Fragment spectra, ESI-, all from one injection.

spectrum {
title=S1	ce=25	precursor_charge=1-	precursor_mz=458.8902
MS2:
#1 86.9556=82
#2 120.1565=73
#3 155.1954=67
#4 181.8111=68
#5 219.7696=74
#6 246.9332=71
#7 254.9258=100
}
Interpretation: Reads as inorganic or metal-containing ion. Confidence 0.65. Elutes at 1401 s.

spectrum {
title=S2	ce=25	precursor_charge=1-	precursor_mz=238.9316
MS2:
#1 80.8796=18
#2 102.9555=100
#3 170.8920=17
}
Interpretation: Reads as inorganic or metal-containing ion. A better scan would help confirm this. Confidence 0.78. The spectrum may be mixed. Elutes at 1366 s.

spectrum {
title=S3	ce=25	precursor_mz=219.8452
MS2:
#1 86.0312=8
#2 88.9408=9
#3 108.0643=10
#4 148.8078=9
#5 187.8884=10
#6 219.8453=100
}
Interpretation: Reads as inorganic or metal-containing ion. Confidence 0.65. Elutes at 1394 s.

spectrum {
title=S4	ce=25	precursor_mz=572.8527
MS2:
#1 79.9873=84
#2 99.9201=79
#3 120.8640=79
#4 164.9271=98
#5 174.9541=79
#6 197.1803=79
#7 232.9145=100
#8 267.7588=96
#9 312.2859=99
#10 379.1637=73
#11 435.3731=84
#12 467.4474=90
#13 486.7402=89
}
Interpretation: Reads as inorganic or metal-containing ion. Confidence 0.65. Elutes at 1372 s.

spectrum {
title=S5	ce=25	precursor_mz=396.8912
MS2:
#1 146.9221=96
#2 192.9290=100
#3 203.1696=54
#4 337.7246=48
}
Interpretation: Reads as inorganic or metal-containing ion. Confidence 0.65. Elutes at 1371 s.

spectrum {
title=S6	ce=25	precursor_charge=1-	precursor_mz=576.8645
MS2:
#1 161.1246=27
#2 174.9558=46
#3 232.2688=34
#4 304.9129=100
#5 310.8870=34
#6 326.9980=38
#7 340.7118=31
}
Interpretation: Reads as inorganic or metal-containing ion. Confidence 0.65. Elutes at 1336 s.

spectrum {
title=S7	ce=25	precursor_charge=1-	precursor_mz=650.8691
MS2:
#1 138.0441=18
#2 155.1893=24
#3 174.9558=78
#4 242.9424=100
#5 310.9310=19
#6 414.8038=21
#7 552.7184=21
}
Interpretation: Reads as inorganic or metal-containing ion. A better scan would help confirm this. Confidence 0.78. Elutes at 1374 s.

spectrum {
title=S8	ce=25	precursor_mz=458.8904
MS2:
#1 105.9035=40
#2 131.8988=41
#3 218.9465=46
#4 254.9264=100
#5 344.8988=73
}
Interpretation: Reads as inorganic or metal-containing ion. Confidence 0.65. Elutes at 1378 s.

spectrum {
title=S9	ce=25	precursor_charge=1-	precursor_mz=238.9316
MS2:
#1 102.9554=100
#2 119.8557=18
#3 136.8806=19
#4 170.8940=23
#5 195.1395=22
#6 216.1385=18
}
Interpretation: Reads as inorganic or metal-containing ion. Confidence 0.65. The spectrum may be mixed. Elutes at 1334 s.

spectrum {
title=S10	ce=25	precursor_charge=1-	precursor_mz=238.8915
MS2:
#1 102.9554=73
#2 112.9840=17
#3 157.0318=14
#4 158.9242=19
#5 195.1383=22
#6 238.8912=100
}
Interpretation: Reads as inorganic or metal-containing ion. Confidence 0.65. The spectrum may be mixed. Elutes at 1383 s.

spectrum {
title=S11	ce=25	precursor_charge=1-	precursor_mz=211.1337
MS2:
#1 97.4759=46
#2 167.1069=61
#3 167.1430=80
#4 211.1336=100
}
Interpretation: Tentative composition C12H19O3-. This ion alone may not settle the call. Elutes at 1362 s.

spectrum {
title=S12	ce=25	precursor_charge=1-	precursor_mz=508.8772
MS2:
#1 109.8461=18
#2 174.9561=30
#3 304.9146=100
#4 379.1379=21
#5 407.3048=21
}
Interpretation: Reads as inorganic or metal-containing ion. Confidence 0.65. Elutes at 1352 s.

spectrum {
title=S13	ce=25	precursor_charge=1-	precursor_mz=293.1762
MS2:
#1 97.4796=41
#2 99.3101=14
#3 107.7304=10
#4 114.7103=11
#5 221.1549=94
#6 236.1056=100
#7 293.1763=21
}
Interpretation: Ion C17H25O4-, likely [M-H]- of C17H26O4; structure open. Confidence 0.96. Elutes at 1402 s.
Assigned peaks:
  m/z 221.1549 C14H21O2-
  m/z 236.1056 C13H16O4-•
  m/z 293.1763 precursor

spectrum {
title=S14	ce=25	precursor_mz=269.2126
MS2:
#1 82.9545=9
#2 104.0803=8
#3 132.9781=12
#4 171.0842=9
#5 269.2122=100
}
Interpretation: Composition C16H29O3-; not identified further. A better scan would help confirm this. Elutes at 1391 s.

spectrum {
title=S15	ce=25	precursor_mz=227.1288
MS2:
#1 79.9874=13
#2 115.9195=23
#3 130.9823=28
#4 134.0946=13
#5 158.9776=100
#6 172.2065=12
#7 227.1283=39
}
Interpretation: Reads as inorganic or metal-containing ion. Confidence 0.80. The spectrum may be mixed. Elutes at 1354 s.

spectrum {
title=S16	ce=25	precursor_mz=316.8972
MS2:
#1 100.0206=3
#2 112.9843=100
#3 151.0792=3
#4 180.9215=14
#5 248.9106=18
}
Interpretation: Reads as inorganic or metal-containing ion. Confidence 0.80. The spectrum may be mixed. Elutes at 1397 s.

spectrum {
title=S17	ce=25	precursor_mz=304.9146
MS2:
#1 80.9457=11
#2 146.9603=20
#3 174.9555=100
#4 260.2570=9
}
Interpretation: Reads as inorganic or metal-containing ion. Confidence 0.65. Elutes at 1332 s.

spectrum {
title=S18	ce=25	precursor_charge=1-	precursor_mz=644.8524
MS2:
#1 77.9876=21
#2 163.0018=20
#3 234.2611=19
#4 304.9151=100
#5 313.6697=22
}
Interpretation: Reads as inorganic or metal-containing ion. Confidence 0.65. Elutes at 1370 s.

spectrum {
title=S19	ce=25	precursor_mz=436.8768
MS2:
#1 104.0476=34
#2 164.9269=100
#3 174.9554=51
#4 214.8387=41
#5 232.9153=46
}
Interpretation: Reads as inorganic or metal-containing ion. Confidence 0.80. Elutes at 1389 s.

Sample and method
Organism or sample type: Homo sapiens
Mass spectrometer: Thermo Q Exactive Orbitrap
Sample metadata: blank or medium control
Genotype: control shRNA (shNC)
Material: renal cancer cells
Extract: methanol-chloroform lipid extraction
Method: negative ion mode
Strain: RCC4
Medium: DMEM with 10% fetal bovine serum
Dataset: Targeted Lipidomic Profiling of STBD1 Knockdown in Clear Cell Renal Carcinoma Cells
